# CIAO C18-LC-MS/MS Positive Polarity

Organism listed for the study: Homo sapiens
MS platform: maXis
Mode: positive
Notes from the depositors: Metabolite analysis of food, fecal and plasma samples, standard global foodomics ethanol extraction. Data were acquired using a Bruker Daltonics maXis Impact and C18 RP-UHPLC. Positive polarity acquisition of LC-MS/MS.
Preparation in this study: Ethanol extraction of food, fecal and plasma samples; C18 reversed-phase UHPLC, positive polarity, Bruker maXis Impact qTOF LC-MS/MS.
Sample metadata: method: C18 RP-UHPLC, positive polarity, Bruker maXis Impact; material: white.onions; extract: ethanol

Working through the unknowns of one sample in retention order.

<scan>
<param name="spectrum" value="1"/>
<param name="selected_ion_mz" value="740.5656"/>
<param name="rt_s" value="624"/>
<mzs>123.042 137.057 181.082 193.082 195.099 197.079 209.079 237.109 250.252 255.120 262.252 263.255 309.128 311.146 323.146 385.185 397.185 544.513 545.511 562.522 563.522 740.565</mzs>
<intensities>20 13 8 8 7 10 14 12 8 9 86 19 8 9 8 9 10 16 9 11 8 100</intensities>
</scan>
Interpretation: Tentatively the lipid HexCer 34:0;O3 (C40H79NO9, [M+Na]+). Another ion of the same compound would help confirm this.
Annotated peaks: m/z 137.057 C6H10NaO2+; m/z 195.099 C9H16NaO3+; m/z 197.079 C8H14NaO4+; m/z 250.252 C17H32N+; m/z 255.120 C11H20NaO5+; m/z 262.252 C18H32N+; m/z 311.146 C14H24NaO6+; m/z 545.511 C33H69O5+; m/z 740.565 C40H79NNaO9+ precursor

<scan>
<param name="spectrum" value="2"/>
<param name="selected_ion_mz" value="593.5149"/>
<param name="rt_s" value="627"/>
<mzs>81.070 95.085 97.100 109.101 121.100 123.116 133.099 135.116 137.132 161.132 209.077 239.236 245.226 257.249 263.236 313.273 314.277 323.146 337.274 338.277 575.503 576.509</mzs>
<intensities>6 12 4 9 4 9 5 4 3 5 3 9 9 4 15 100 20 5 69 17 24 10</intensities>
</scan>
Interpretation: Best ion formula, uncertain: C37H69O5+.
Annotated peaks: m/z 81.070 C6H9+; m/z 95.085 C7H11+; m/z 97.100 C7H13+; m/z 109.101 C8H13+; m/z 123.116 C9H15+; m/z 135.116 C10H15+; m/z 161.132 C12H17+; m/z 239.236 C16H31O+; m/z 245.226 C18H29+; m/z 263.236 C18H31O+; m/z 313.273 C19H37O3+; m/z 337.274 C21H37O3+; m/z 575.503 C37H67O4+ (loss of H2O)

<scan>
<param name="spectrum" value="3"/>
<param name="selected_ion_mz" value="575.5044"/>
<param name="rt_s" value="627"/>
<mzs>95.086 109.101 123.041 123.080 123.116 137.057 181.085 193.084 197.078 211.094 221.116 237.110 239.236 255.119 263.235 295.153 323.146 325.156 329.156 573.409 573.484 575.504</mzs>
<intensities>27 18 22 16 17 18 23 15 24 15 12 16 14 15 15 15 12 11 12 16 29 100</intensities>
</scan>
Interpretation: Best ion formula, uncertain: C37H67O4+.

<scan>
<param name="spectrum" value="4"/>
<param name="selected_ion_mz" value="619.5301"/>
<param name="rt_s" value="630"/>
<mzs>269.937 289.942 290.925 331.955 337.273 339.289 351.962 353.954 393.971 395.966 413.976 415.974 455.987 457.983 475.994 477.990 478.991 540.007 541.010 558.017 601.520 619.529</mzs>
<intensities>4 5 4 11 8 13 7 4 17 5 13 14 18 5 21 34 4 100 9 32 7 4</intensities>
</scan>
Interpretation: Best ion formula, uncertain: C39H71O5+. Some main peaks are unassigned, so the spectrum may be mixed.

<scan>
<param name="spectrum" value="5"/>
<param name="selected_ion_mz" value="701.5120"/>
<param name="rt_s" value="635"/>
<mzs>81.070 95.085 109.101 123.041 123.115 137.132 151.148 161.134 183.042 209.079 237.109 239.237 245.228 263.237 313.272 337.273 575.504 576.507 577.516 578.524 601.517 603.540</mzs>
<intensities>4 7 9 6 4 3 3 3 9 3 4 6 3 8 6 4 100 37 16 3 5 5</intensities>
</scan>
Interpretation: Tentatively CCCCCC=CCC=CCCCCCCCC(=O)OCC(COP(=O)(O)OCC)OC(=O)CCCCCCCCCCCCCCC or a related isomer (C39H73O8P, [M+H]+).
Annotated peaks: m/z 81.070 C6H9+; m/z 95.085 C7H11+; m/z 109.101 C8H13+; m/z 183.042 C5H12O5P+; m/z 239.237 C16H31O+; m/z 263.237 C18H31O+; m/z 313.272 C19H37O3+; m/z 575.504 C37H67O4+; m/z 577.516 C37H69O4+; m/z 601.517 C39H69O4+ (loss of H5O4P)
Ranked candidates for C39H73O8P [M+H]+: 30% 1-palmitoyl-2-linoleoyl-glycero-3-phosphoethanol, CCCCCC=CCC=CCCCCCCCC(=O)OC(COC(=O)CCCCCCCCCCCCCCC)COP(=O)(O)OCC; 8% CCCCCC=CCC=CCCCCCCCC(=O)OCC(COP(=O)(O)OCC)OC(=O)CCCCCCCCCCCCCCC; 5% CCCCCCCC=CCCCCCCCC(=O)OCC(COP(=O)(O)OCC)OC(=O)CCCCCCCC=CCCCCCCC; 4% CCCCCCC=CCC=CCCCCCCCC(=O)OC(COC(=O)CCCCCCCCCCCCCC)COP(=O)(O)OCC; 4% CCCC=CCCCCCCCC(=O)OCC(COP(=O)(O)OCC)OC(=O)CCCCCCCCCC=CCCCCCCCCC; 49% something else

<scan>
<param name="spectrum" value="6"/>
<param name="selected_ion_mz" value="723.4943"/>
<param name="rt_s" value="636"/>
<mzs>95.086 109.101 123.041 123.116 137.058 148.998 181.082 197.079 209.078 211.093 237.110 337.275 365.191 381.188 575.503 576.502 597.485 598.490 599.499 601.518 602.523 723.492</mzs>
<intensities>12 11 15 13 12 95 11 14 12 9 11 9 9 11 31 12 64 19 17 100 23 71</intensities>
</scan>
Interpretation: C39H73NaO8P+; most likely C39H73O8P as [M+Na]+. No structure assigned. Class: Glycerophospholipids.
Annotated peaks: m/z 95.086 C7H11+; m/z 109.101 C8H13+; m/z 123.116 C9H15+; m/z 137.058 C6H10NaO2+; m/z 148.998 C2H7NaO4P+; m/z 181.082 C8H14NaO3+; m/z 197.079 C8H14NaO4+; m/z 575.503 C37H67O4+; m/z 599.499 C37H68NaO4+; m/z 601.518 C37H70NaO4+; m/z 723.492 C39H73NaO8P+ precursor
Ranked candidates for C39H73O8P [M+Na]+: 30% 1-palmitoyl-2-linoleoyl-glycero-3-phosphoethanol, CCCCCC=CCC=CCCCCCCCC(=O)OC(COC(=O)CCCCCCCCCCCCCCC)COP(=O)(O)OCC; 10% CCCCCC=CCC=CCCCCCCCC(=O)OCC(COP(=O)(O)OCC)OC(=O)CCCCCCCCCCCCCCC; 6% CCCCCCC=CCC=CCCCCCCCC(=O)OC(COC(=O)CCCCCCCCCCCCCC)COP(=O)(O)OCC; 5% CCCCCC=CCC=CCCCCCCCC(=O)OC(COC(=O)C(C)CCCCCCCCCCCCC)COP(=O)(O)OCC; 3% CCCCCC=CCC=CCCCCCCCCCC(=O)OC(COC(=O)CCCCCCCCCCCCC)COP(=O)(O)OCC; 46% something else

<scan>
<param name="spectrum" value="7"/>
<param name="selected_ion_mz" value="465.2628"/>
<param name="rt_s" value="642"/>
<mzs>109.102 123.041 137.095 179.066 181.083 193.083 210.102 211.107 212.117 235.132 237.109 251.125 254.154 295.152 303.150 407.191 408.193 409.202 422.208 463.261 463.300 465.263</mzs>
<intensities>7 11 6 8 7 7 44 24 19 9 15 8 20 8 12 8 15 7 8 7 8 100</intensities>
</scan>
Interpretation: Small ions: 109.102 C8H13+.

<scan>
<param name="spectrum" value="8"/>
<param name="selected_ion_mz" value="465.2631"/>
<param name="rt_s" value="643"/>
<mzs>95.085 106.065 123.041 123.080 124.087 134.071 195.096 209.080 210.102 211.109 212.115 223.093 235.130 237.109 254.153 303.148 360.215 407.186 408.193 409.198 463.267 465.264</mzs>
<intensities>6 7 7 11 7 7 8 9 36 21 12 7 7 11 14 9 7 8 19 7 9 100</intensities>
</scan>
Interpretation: Small ions: 123.080 C8H11O+, 106.065 C7H8N+, 95.085 C7H11+.
